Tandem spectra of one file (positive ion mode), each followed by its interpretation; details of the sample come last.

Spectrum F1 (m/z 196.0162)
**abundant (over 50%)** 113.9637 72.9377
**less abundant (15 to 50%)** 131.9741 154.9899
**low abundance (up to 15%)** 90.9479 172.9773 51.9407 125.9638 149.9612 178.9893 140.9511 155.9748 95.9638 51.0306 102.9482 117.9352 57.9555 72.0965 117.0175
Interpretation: Likely inorganic or metal-containing ion. RT = 10.0 min

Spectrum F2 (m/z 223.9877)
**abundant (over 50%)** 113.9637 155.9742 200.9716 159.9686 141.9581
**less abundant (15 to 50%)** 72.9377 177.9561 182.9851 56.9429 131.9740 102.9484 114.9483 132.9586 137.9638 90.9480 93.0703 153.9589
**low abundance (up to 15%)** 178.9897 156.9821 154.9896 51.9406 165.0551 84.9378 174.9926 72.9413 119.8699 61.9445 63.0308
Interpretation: Likely inorganic or metal-containing ion. RT = 10.0 min

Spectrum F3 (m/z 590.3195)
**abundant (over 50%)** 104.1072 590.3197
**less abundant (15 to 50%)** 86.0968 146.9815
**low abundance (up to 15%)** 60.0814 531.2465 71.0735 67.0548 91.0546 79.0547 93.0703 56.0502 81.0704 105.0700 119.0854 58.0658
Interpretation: A weak lead: LPC 22:6, C30H50NO7P, [M+Na]+. RT = 10.0 min.
Fragment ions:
m/z 60.0814 C3H10N+
m/z 67.0548 C5H7+
m/z 79.0547 C6H7+
m/z 86.0968 C5H12N+
m/z 91.0546 C7H7+
m/z 93.0703 C7H9+
m/z 104.1072 C5H14NO+
m/z 146.9815 C2H5NaO4P+
m/z 531.2465 C27H41NaO7P+ (C3H9N lost)
m/z 590.3197 C30H50NNaO7P+ (precursor)

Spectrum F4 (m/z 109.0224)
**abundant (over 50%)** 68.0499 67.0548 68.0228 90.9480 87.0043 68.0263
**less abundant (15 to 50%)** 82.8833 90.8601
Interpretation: Likely inorganic or metal-containing ion. This scan alone may not settle the call. RT = 10.0 min

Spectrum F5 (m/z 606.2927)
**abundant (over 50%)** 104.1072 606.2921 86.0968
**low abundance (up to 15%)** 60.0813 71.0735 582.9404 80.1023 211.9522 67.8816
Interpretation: Likely the lipid LPC 22:6 (C30H50NO7P, [M+K]+). Another ion of the same compound would help confirm this. RT = 10.1 min.
Fragment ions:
m/z 60.0813 C3H10N+
m/z 86.0968 C5H12N+
m/z 104.1072 C5H14NO+
m/z 211.9522 C5H4KNO4P+
m/z 606.2921 C30H50KNO7P+ (precursor)

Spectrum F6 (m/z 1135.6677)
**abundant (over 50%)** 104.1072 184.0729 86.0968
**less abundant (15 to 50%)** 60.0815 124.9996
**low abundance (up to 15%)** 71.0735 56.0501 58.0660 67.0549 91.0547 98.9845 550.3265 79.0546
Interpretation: Ion formula probably C60H101N2O14P2+. RT = 10.1 min.
Fragment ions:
m/z 56.0501 C3H6N+
m/z 60.0815 C3H10N+
m/z 86.0968 C5H12N+
m/z 104.1072 C5H14NO+
m/z 124.9996 C2H6O4P+
m/z 184.0729 C5H15NO4P+

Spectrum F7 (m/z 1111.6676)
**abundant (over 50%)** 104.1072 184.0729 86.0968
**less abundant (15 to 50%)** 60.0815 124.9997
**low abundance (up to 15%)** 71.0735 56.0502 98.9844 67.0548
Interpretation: Low-mass fragments fit 104.1072 C5H14NO+, 86.0968 C5H12N+, 60.0815 C3H10N+. RT = 10.1 min

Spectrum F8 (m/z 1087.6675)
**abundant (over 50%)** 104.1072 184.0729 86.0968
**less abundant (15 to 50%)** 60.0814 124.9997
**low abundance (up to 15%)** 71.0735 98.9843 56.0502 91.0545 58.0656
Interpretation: Likely the lipid LPC 20:4 (C28H50NO7P, [2M+H]+). Another ion of the same compound would help confirm this. RT = 10.1 min.
Fragment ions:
m/z 60.0814 C3H10N+
m/z 86.0968 C5H12N+
m/z 104.1072 C5H14NO+
m/z 124.9997 C2H6O4P+
m/z 184.0729 C5H15NO4P+

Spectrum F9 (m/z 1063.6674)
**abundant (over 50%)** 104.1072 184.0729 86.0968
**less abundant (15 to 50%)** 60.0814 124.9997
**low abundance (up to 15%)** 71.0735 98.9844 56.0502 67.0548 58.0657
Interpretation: Low-mass fragments fit 104.1072 C5H14NO+, 86.0968 C5H12N+, 60.0814 C3H10N+. RT = 10.1 min

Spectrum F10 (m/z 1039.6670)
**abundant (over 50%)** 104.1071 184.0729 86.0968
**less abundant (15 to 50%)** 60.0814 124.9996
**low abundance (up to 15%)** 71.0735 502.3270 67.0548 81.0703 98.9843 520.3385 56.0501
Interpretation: Ion formula probably C52H101N2O14P2+. Likely class: Glycerophospholipids. RT = 10.1 min.
Fragment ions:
m/z 60.0814 C3H10N+
m/z 86.0968 C5H12N+
m/z 104.1071 C5H14NO+
m/z 124.9996 C2H6O4P+
m/z 184.0729 C5H15NO4P+

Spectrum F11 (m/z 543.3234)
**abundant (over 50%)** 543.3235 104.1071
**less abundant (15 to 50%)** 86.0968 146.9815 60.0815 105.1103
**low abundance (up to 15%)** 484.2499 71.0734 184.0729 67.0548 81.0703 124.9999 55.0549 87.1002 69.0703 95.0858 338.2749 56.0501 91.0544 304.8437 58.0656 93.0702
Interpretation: Likely the lipid LPC 18:2 (C26H50NO7P, [M+Na]+). What was isolated is the M+1 isotope of that ion. RT = 10.1 min

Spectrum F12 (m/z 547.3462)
**abundant (over 50%)** 104.1072 86.0968
**less abundant (15 to 50%)** 184.0729 547.3494 60.0815 124.9998 71.0734
**low abundance (up to 15%)** 335.1652 87.1002 105.1105 185.0769 186.0773 58.0657 502.3287 67.0547 56.0501 81.0702 69.0704 55.0550 256.0024 520.3358 61.0846 163.0150 214.9397 127.0039 98.9843 95.0858 187.0803
Interpretation: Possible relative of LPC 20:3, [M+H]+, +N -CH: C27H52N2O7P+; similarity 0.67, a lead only. Low-mass fragments fit 104.1072 C5H14NO+, 86.0968 C5H12N+, 67.0547 C5H7+, 60.0815 C3H10N+, 58.0657 C3H8N+, 56.0501 C3H6N+. RT = 10.1 min

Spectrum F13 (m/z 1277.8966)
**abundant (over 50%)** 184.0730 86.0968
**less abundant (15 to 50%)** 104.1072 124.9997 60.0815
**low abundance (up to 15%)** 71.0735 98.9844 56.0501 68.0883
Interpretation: Low-mass fragments fit 104.1072 C5H14NO+, 86.0968 C5H12N+, 60.0815 C3H10N+. RT = 10.1 min

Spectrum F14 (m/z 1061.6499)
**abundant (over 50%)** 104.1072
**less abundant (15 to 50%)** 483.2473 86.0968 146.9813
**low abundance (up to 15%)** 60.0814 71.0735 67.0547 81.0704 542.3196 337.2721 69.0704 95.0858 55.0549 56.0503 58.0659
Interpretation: Ion formula probably C52H100N2NaO14P2+. RT = 10.1 min.
Fragment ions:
m/z 60.0814 C3H10N+
m/z 67.0547 C5H7+
m/z 81.0704 C6H9+
m/z 86.0968 C5H12N+
m/z 104.1072 C5H14NO+

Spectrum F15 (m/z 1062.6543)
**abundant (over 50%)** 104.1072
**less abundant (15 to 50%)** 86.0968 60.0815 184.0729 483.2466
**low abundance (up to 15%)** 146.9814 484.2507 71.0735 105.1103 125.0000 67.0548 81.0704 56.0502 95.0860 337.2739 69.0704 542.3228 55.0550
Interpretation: Low-mass fragments fit 104.1072 C5H14NO+, 86.0968 C5H12N+, 60.0815 C3H10N+. RT = 10.1 min

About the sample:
Source: Mus musculus domesticus
Acquired on: Q Exactive
Material: serum
Project: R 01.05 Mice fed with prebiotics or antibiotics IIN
Keywords: Mice serum, antibiotics, prebiotics
